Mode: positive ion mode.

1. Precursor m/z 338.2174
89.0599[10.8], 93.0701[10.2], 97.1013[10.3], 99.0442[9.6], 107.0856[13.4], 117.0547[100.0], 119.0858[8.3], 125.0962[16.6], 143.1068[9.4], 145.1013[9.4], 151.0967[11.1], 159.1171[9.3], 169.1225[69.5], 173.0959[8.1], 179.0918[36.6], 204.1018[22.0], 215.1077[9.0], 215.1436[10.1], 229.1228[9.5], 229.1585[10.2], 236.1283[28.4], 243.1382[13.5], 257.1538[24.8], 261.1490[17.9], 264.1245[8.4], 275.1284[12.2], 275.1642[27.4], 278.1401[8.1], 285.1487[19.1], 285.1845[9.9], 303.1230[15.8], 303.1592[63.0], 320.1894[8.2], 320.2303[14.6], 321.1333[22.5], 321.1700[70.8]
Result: The ion is C15H32NO7+. It comes off at 419 s.

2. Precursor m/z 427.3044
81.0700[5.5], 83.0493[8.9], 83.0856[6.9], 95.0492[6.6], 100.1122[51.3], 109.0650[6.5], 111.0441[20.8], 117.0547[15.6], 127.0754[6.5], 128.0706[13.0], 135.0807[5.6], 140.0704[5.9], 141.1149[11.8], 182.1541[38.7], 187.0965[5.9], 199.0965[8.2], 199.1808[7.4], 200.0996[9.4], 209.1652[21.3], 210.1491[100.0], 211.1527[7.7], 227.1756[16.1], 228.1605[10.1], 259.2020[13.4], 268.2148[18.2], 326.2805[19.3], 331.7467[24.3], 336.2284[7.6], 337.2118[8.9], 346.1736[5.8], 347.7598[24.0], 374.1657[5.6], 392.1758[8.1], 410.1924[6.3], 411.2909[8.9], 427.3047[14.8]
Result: Fragments with one fitting formula: 140.0704 C7H10NO2+, 135.0807 C9H11O+, 128.0706 C6H10NO2+, 127.0754 C7H11O2+, 117.0547 C5H9O3+, 111.0441 C6H7O2+, 109.0650 C7H9O+, 100.1122 C6H14N+, 95.0492 C6H7O+, 83.0856 C6H11+, 83.0493 C5H7O+, 81.0700 C6H9+. It comes off at 402 s.

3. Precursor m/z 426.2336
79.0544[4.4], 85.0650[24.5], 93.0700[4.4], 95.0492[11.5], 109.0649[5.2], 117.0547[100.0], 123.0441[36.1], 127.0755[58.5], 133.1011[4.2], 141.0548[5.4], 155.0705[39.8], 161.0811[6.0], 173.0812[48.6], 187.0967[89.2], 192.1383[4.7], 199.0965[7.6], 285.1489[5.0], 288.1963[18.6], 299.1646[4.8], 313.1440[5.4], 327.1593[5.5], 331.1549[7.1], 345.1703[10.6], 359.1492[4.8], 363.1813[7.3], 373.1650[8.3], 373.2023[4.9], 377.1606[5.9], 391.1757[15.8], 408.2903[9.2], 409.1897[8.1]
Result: Tentative composition C18H36NO10+. Confidence 0.54. It comes off at 397 s.
Assigned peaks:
- 199.0965 = C10H15O4+
- 192.1383 = C12H18NO+
- 187.0967 = C9H15O4+
- 173.0812 = C8H13O4+
- 161.0811 = C7H13O4+
- 155.0705 = C8H11O3+
- 141.0548 = C7H9O3+
- 133.1011 = C10H13+
- 127.0755 = C7H11O2+
- 123.0441 = C7H7O2+
- 117.0547 = C5H9O3+
- 109.0649 = C7H9O+
- 95.0492 = C6H7O+
- 93.0700 = C7H9+
- 85.0650 = C5H9O+
- 79.0544 = C6H7+

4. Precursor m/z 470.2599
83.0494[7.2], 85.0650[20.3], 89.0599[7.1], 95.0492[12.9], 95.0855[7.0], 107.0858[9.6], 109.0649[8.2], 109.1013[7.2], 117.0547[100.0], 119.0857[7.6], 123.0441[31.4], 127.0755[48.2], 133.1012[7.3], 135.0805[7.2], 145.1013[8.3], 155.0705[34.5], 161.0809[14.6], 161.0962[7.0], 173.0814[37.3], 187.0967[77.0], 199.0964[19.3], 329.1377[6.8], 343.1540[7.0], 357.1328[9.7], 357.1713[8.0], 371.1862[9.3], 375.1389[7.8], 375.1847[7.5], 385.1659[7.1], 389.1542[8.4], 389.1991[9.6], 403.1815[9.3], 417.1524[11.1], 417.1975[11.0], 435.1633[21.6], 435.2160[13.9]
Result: Tentative composition C20H40NO11+. Confidence 0.54. It comes off at 405 s.
Assigned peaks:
- 199.0964 = C10H15O4+
- 187.0967 = C9H15O4+
- 173.0814 = C8H13O4+
- 161.0962 = C11H13O+
- 161.0809 = C7H13O4+
- 155.0705 = C8H11O3+
- 145.1013 = C11H13+
- 135.0805 = C9H11O+
- 133.1012 = C10H13+
- 127.0755 = C7H11O2+
- 123.0441 = C7H7O2+
- 119.0857 = C9H11+
- 117.0547 = C5H9O3+
- 109.1013 = C8H13+
- 109.0649 = C7H9O+
- 107.0858 = C8H11+
- 95.0855 = C7H11+
- 95.0492 = C6H7O+
- 89.0599 = C4H9O2+
- 85.0650 = C5H9O+
- 83.0494 = C5H7O+

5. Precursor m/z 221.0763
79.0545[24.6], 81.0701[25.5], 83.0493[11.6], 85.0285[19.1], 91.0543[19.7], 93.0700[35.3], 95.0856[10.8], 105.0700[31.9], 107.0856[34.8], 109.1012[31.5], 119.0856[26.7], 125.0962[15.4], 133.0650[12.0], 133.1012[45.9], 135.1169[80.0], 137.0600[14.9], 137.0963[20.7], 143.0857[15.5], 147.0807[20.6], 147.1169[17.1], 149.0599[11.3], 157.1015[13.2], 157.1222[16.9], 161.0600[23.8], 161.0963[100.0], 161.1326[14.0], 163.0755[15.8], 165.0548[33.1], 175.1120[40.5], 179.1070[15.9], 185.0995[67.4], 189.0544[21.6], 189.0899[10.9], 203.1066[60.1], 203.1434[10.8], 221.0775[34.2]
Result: Tentative composition C10H18ClOS+. Confidence 0.75. It comes off at 396 s.
Assigned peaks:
- 221.0775 = C10H18ClOS+ precursor
- 185.0995 = C10H17OS+
- 137.0963 = C9H13O+
- 135.1169 = C10H15+
- 133.1012 = C10H13+
- 125.0962 = C8H13O+
- 119.0856 = C9H11+
- 109.1012 = C8H13+
- 107.0856 = C8H11+
- 105.0700 = C8H9+
- 95.0856 = C7H11+
- 93.0700 = C7H9+
- 91.0543 = C7H7+
- 83.0493 = C5H7O+
- 81.0701 = C6H9+
- 79.0545 = C6H7+

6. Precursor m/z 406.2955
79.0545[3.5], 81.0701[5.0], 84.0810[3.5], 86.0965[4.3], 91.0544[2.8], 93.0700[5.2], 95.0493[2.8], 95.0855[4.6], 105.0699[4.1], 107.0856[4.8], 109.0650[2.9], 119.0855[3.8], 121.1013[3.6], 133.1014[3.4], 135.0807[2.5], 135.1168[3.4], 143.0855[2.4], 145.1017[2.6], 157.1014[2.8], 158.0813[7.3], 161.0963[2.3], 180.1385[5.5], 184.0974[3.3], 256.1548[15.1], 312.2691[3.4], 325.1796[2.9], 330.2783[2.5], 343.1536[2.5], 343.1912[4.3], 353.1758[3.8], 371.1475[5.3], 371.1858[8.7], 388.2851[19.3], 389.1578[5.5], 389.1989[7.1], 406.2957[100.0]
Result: Ion C24H40NO4+, likely [M+H]+ of C24H39NO4; structure open. Confidence 0.76. It comes off at 410 s.
Assigned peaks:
- 406.2957 = C24H40NO4+ precursor
- 388.2851 = C24H38NO3+
- 312.2691 = C22H34N+
- 256.1548 = C13H22NO4+
- 184.0974 = C9H14NO3+
- 180.1385 = C11H18NO+
- 161.0963 = C11H13O+
- 158.0813 = C7H12NO3+
- 157.1014 = C12H13+
- 145.1017 = C11H13+
- 143.0855 = C11H11+
- 135.1168 = C10H15+
- 135.0807 = C9H11O+
- 133.1014 = C10H13+
- 121.1013 = C9H13+
- 119.0855 = C9H11+
- 109.0650 = C7H9O+
- 107.0856 = C8H11+
- 105.0699 = C8H9+
- 95.0855 = C7H11+
- 95.0493 = C6H7O+
- 93.0700 = C7H9+
- 91.0544 = C7H7+
- 86.0965 = C5H12N+
- 84.0810 = C5H10N+
- 81.0701 = C6H9+
- 79.0545 = C6H7+

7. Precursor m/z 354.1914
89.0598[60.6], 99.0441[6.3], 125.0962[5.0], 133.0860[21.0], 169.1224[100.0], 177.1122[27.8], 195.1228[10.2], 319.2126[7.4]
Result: Tentatively Dihydrotetrodecamycin, CC1OC(=O)C2=C1OC1C(O)C3(O)CCCCC3C(C)(C2=O)C1C or a related isomer (C18H24O6, [M+NH4]+). Confidence 0.53. It comes off at 375 s.
Assigned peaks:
- 195.1228 = C8H19O5+
- 177.1122 = C8H17O4+
- 169.1224 = C10H17O2+
- 133.0860 = C6H13O3+
- 125.0962 = C8H13O+
- 99.0441 = C5H7O2+
- 89.0598 = C4H9O2+

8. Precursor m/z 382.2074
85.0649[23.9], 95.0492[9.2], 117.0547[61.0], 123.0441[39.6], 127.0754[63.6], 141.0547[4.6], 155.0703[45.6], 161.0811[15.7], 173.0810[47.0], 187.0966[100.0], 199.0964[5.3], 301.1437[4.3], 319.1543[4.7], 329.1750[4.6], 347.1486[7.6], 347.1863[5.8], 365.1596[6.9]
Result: Tentative composition C16H32NO9+. Confidence 0.54. It comes off at 390 s.
Assigned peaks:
- 199.0964 = C10H15O4+
- 187.0966 = C9H15O4+
- 173.0810 = C8H13O4+
- 161.0811 = C7H13O4+
- 155.0703 = C8H11O3+
- 141.0547 = C7H9O3+
- 127.0754 = C7H11O2+
- 123.0441 = C7H7O2+
- 117.0547 = C5H9O3+
- 95.0492 = C6H7O+
- 85.0649 = C5H9O+

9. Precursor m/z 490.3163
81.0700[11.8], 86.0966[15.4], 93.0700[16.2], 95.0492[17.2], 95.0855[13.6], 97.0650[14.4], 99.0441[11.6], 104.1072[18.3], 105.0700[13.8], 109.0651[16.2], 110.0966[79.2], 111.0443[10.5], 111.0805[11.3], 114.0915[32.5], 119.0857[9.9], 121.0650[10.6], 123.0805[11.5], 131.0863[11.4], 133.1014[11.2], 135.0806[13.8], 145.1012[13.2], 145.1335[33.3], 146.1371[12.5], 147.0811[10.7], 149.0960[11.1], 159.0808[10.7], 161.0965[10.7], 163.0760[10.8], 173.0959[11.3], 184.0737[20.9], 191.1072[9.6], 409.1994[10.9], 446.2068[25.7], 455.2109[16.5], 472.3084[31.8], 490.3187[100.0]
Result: Tentative composition C28H44NO6+. Confidence 0.81. It comes off at 406 s.
Assigned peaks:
- 490.3187 = C28H44NO6+ precursor
- 191.1072 = C12H15O2+
- 184.0737 = C9H12O4+•
- 173.0959 = C12H13O+
- 163.0760 = C10H11O2+
- 161.0965 = C11H13O+
- 159.0808 = C11H11O+
- 149.0960 = C10H13O+
- 147.0811 = C10H11O+
- 145.1012 = C11H13+
- 135.0806 = C9H11O+
- 133.1014 = C10H13+
- 131.0863 = C10H11+
- 123.0805 = C8H11O+
- 121.0650 = C8H9O+
- 119.0857 = C9H11+
- 114.0915 = C6H12NO+
- 111.0805 = C7H11O+
- 111.0443 = C6H7O2+
- 110.0966 = C7H12N+
- 109.0651 = C7H9O+
- 105.0700 = C8H9+
- 104.1072 = C5H14NO+
- 99.0441 = C5H7O2+
- 97.0650 = C6H9O+
- 95.0855 = C7H11+
- 95.0492 = C6H7O+
- 93.0700 = C7H9+
- 86.0966 = C5H12N+
- 81.0700 = C6H9+

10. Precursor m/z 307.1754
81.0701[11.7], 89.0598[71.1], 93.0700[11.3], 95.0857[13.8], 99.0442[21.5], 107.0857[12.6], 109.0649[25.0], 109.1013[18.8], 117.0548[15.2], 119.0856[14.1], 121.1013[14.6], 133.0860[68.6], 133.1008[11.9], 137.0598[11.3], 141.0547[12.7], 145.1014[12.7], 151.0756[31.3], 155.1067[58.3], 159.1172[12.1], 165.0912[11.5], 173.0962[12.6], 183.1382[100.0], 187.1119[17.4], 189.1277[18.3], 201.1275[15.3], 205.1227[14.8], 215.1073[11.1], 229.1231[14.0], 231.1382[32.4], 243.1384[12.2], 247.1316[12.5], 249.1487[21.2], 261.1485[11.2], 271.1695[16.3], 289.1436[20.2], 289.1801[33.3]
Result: Tentative composition C14H27O7+. Another ion of the same compound would help confirm this. Confidence 0.64. It comes off at 416 s.
Assigned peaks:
- 205.1227 = C13H17O2+
- 189.1277 = C13H17O+
- 187.1119 = C13H15O+
- 183.1382 = C11H19O2+
- 173.0962 = C12H13O+
- 165.0912 = C10H13O2+
- 159.1172 = C12H15+
- 155.1067 = C9H15O2+
- 151.0756 = C9H11O2+
- 145.1014 = C11H13+
- 141.0547 = C7H9O3+
- 137.0598 = C8H9O2+
- 133.1008 = C10H13+
- 133.0860 = C6H13O3+
- 121.1013 = C9H13+
- 119.0856 = C9H11+
- 117.0548 = C5H9O3+
- 109.1013 = C8H13+
- 109.0649 = C7H9O+
- 107.0857 = C8H11+
- 99.0442 = C5H7O2+
- 95.0857 = C7H11+
- 93.0700 = C7H9+
- 89.0598 = C4H9O2+
- 81.0701 = C6H9+

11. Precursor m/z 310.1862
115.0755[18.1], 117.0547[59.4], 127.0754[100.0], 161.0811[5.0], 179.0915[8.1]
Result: Tentative formulas, best first: C13H28NO7+, score 0.71. Top candidate: [M+NH4]+ of C13H24O7. If C13H28NO7+: peaks explained: 179.0915 C7H15O5+, 161.0811 C7H13O4+, 127.0754 C7H11O2+, 117.0547 C5H9O3+, 115.0755 C6H11O2+. It comes off at 383 s.

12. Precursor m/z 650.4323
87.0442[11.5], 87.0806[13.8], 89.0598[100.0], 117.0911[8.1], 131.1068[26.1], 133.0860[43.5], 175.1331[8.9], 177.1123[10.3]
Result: Ion C29H64NO14+, likely [M+NH4]+ of C29H60O14; structure open. Confidence 0.73. It comes off at 364 s.
Candidates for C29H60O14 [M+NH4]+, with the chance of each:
- 0.09 CCCOCCOCCOCCOCCOCCOCCOCCOCCOCCOCCOCCOCCOCCO (in silico)
- 0.06 CC(C)OCCOCCOCCOCCOCCOCCOCCOCCOCCOCCOCCOCCOCCO (in silico)
- 0.85 none of these
Assigned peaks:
- 177.1123 = C8H17O4+
- 175.1331 = C9H19O3+
- 133.0860 = C6H13O3+
- 131.1068 = C7H15O2+
- 117.0911 = C6H13O2+
- 89.0598 = C4H9O2+
- 87.0806 = C5H11O+
- 87.0442 = C4H7O2+

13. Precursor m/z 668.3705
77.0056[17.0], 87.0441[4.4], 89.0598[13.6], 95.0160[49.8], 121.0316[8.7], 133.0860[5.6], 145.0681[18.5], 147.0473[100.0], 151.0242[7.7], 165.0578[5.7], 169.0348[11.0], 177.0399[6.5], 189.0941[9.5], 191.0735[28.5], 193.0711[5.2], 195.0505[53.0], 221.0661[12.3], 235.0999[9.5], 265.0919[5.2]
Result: Fragments with one fitting formula: 133.0860 C6H13O3+, 89.0598 C4H9O2+. It comes off at 363 s.

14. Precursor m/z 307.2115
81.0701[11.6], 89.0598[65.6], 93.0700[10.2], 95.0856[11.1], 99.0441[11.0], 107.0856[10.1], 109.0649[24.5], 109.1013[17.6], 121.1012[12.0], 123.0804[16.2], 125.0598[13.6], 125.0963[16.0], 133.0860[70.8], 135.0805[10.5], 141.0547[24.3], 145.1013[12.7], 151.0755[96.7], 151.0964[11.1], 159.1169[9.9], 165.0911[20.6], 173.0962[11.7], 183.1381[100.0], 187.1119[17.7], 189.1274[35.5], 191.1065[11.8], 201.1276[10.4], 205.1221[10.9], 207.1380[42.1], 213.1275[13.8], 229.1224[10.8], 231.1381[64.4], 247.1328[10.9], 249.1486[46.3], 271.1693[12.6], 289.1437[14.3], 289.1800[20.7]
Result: Ion C15H31O6+, likely [M+H]+ of C15H30O6; structure open. Confidence 0.91. It comes off at 419 s.
Assigned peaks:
- 207.1380 = C13H19O2+
- 205.1221 = C13H17O2+
- 191.1065 = C12H15O2+
- 189.1274 = C13H17O+
- 165.0911 = C10H13O2+
- 159.1169 = C12H15+
- 151.0964 = C6H15O4+
- 151.0755 = C9H11O2+
- 145.1013 = C11H13+
- 141.0547 = C7H9O3+
- 135.0805 = C9H11O+
- 133.0860 = C6H13O3+
- 125.0963 = C8H13O+
- 125.0598 = C7H9O2+
- 123.0804 = C8H11O+
- 121.1012 = C9H13+
- 109.1013 = C8H13+
- 109.0649 = C7H9O+
- 107.0856 = C8H11+
- 99.0441 = C5H7O2+
- 95.0856 = C7H11+
- 93.0700 = C7H9+
- 89.0598 = C4H9O2+
- 81.0701 = C6H9+

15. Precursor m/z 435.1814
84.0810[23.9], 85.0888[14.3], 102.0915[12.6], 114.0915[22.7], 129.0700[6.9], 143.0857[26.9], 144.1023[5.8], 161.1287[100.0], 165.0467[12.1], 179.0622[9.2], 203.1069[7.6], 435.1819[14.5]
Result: Fragments with one fitting formula: 161.1287 C7H17N2O2+, 144.1023 C7H14NO2+, 143.0857 C11H11+, 129.0700 C10H9+, 114.0915 C6H12NO+, 102.0915 C5H12NO+, 84.0810 C5H10N+. Commonly read as 84.0810 (lysine or pipecolate immonium), though other structures fit. It comes off at 408 s.

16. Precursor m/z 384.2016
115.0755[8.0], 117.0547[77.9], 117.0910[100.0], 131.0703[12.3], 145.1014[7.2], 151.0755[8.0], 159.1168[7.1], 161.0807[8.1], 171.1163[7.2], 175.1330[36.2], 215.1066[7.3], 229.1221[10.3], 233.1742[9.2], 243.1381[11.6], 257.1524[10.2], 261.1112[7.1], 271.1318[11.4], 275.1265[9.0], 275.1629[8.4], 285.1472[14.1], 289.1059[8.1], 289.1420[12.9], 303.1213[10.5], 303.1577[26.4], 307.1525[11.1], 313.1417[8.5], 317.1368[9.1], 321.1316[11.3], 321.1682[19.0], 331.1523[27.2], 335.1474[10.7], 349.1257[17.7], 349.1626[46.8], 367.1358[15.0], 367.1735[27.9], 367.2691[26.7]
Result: The ion is C19H30NO7+. A better scan would help confirm this. It comes off at 366 s.

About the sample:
Source given for the study: Ocean Environmental Samples
Acquired on: Q Exactive
This injection: method: Q Exactive
Title: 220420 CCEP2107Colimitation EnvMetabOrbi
